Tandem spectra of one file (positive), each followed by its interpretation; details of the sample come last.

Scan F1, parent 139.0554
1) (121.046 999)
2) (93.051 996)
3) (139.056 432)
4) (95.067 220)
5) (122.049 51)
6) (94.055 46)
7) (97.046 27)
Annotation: Mass differences fit H2O to 121.046, CO2 to 95.067, CH2O2 to 93.051. No confident formula. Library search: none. Elutes at 0.5 min.

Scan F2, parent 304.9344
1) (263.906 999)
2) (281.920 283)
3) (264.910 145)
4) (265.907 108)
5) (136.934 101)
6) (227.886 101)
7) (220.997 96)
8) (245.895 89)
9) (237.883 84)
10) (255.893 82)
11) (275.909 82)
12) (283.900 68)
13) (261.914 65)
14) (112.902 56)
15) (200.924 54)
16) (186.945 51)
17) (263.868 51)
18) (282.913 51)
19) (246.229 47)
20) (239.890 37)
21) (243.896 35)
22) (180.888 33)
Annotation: Reads as inorganic or metal-containing ion. Estimated probability 0.80. Elutes at 0.2 min.

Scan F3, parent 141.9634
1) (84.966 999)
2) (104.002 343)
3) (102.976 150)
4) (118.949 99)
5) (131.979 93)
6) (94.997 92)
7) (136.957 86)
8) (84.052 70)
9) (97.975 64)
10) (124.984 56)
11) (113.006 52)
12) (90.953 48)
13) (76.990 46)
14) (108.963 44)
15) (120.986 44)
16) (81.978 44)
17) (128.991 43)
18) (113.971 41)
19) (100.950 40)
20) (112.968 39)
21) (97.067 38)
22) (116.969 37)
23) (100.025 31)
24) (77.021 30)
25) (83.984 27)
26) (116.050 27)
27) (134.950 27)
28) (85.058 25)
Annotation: Reads as inorganic or metal-containing ion. This scan alone may not settle the call. Estimated probability 0.78. Elutes at 0.9 min.

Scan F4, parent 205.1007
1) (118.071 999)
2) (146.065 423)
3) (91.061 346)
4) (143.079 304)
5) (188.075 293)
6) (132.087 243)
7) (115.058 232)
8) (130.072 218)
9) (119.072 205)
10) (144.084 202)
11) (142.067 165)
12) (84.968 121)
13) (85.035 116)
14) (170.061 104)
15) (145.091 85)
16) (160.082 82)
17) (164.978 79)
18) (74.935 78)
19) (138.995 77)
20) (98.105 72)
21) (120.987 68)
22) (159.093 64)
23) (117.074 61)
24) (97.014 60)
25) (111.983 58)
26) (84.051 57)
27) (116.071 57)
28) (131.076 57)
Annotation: Mass differences fit NH3 to 188.075. No confident formula. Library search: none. Elutes at 0.8 min.

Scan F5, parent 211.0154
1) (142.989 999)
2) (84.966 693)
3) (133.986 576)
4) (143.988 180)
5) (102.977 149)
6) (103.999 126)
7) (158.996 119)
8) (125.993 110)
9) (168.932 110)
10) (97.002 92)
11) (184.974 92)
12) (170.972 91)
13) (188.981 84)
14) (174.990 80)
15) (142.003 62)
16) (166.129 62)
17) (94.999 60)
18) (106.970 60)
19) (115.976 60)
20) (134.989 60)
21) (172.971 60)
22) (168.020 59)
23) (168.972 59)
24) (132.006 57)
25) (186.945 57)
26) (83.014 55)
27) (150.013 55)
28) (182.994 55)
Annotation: Reads as inorganic or metal-containing ion. Estimated probability 0.80. Elutes at 1.0 min.

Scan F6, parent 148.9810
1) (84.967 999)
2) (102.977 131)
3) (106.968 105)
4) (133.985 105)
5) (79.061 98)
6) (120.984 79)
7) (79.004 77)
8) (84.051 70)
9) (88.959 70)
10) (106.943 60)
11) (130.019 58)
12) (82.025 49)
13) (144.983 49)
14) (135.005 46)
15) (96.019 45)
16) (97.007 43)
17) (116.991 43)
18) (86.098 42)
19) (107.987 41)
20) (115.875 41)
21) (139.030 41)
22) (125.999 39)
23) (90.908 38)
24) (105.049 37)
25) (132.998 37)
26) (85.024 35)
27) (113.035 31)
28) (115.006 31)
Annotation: Reads as inorganic or metal-containing ion. This scan alone may not settle the call. Estimated probability 0.78. Elutes at 1.1 min.

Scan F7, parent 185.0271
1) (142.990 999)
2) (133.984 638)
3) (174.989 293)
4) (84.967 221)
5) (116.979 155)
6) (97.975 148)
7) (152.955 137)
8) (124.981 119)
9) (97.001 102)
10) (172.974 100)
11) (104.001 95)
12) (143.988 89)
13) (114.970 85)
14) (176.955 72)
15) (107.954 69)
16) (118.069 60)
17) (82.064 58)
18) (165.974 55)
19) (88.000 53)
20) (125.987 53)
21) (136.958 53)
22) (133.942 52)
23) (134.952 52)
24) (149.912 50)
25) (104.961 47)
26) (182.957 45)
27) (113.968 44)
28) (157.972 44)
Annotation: Reads as inorganic or metal-containing ion. Estimated probability 0.80. Elutes at 0.9 min.

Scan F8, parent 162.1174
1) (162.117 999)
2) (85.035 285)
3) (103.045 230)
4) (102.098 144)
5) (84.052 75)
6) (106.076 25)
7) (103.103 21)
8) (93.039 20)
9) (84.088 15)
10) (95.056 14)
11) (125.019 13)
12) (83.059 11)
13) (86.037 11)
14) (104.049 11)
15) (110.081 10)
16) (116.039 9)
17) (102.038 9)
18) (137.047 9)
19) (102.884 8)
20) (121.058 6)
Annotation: Mass differences fit C3H9N to 103.045, C2H4O2 to 102.098. No confident formula. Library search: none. Elutes at 0.3 min.

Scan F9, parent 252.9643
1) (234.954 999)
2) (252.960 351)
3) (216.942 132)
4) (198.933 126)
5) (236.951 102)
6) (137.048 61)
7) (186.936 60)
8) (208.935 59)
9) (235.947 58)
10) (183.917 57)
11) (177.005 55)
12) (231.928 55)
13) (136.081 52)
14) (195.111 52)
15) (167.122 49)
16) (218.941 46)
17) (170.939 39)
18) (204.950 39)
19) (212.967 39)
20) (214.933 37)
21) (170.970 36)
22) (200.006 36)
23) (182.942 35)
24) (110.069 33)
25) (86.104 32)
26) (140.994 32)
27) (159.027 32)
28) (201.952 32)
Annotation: Reads as inorganic or metal-containing ion. This scan alone may not settle the call. Estimated probability 0.78. Elutes at 1.0 min.

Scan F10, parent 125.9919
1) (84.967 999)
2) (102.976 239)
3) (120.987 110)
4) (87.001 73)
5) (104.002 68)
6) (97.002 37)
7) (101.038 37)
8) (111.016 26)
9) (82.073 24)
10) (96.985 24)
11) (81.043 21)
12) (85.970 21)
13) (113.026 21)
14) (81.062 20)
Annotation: Reads as inorganic or metal-containing ion. Estimated probability 0.80. Elutes at 0.6 min.

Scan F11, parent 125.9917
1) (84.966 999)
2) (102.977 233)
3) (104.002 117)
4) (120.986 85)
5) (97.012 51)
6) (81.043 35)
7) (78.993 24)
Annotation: Reads as inorganic or metal-containing ion. Estimated probability 0.80. Elutes at 1.2 min.

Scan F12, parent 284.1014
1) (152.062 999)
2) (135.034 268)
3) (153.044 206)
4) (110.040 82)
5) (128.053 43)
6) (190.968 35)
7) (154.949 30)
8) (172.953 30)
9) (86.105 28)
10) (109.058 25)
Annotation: Ion formula probably C10H14N5O5+. This scan alone may not settle the call. Much of the strong signal is not assigned to this ion. Elutes at 0.6 min.

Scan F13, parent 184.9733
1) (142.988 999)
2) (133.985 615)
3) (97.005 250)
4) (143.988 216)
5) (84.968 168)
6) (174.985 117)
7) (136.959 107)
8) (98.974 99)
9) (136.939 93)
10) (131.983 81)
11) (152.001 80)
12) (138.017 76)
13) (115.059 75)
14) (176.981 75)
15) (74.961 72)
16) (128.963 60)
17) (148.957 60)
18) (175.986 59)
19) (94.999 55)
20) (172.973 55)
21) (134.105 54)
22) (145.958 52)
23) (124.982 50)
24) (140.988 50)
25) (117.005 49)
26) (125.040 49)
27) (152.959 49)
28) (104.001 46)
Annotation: Reads as inorganic or metal-containing ion. This scan alone may not settle the call. Estimated probability 0.78. Elutes at 1.2 min.

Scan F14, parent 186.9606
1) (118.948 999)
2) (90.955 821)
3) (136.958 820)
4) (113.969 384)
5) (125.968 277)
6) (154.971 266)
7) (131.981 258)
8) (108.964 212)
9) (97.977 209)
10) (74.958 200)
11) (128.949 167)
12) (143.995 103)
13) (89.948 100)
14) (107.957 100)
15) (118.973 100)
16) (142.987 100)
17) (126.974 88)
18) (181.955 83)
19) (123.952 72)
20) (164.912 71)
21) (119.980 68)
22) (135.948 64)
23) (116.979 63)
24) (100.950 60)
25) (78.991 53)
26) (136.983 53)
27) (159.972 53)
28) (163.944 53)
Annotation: Reads as inorganic or metal-containing ion. This scan alone may not settle the call. Estimated probability 0.69. Elutes at 0.2 min.

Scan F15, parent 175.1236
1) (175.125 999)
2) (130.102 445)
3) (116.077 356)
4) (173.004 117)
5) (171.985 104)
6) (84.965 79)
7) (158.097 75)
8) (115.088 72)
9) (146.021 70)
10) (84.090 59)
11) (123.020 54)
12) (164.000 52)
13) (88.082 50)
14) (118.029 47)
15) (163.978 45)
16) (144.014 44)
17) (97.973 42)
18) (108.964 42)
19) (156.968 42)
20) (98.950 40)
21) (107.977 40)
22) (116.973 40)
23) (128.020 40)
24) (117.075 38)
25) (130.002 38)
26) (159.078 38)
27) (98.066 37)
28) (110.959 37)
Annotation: Mass differences fit NH3 to 158.097, CH3NO to 130.102. No confident formula. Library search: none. Elutes at 0.2 min.

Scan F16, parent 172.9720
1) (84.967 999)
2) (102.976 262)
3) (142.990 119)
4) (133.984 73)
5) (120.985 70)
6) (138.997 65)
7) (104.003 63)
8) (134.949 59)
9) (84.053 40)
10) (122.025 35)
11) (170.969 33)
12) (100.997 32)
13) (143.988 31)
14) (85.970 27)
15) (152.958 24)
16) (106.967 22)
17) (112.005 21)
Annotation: Reads as inorganic or metal-containing ion. Estimated probability 0.80. Elutes at 0.9 min.

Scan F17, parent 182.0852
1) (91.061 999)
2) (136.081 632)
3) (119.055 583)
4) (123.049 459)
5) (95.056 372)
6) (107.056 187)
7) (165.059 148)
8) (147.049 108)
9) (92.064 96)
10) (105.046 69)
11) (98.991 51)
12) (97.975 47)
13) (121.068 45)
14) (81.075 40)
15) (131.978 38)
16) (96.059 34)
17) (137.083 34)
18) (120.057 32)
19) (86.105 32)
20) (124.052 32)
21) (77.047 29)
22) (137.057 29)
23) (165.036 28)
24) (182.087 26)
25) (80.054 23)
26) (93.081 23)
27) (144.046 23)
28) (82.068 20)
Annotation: Mass differences fit NH3 to 165.059, H2O + NH3 to 147.049, CH2O2 to 136.081. No confident formula. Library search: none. Elutes at 0.4 min.

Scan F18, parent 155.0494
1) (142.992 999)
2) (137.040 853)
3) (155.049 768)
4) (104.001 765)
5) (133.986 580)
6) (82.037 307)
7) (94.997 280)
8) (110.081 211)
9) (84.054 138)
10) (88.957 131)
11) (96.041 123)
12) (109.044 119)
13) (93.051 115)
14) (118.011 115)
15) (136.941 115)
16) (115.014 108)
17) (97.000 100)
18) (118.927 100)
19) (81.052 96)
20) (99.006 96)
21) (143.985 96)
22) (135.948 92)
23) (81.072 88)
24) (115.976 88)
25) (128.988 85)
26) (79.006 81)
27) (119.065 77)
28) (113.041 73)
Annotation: Mass differences fit H2O to 137.040, CH2O2 to 109.044. No confident formula. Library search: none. Elutes at 0.9 min.

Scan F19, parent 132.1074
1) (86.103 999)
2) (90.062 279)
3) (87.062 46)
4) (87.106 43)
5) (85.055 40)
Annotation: Mass differences fit C3H6 to 90.062, CH2O2 to 86.103. No confident formula. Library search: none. Elutes at 0.4 min.

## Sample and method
Species: Mus musculus
MS platform: impact
Sample metadata: treatment: Leishmania major infection; time: 8 weeks post-infection; extract: aqueous (50% methanol); material: ear tissue, lesion-adjacent edge or matched edge
Project: Leishmania major ear infection Apr 2017
Accession: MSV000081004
